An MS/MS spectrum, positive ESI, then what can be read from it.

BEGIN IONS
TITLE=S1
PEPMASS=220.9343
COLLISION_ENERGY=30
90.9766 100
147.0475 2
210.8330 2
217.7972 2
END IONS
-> Likely inorganic or metal-containing ion. RT = 14 s

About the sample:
Source: Homo sapiens
Acquired on: Thermo Q Exactive HF hybrid Orbitrap
Study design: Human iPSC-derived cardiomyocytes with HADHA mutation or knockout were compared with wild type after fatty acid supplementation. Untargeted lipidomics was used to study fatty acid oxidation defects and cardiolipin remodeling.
Time: 6 days
Method: reversed phase C18, positive mode
Material: iPSC-derived cardiomyocytes
Genotype: HADHA mutant
Treatment: fatty acid supplementation
Mass range: lowmz
Project: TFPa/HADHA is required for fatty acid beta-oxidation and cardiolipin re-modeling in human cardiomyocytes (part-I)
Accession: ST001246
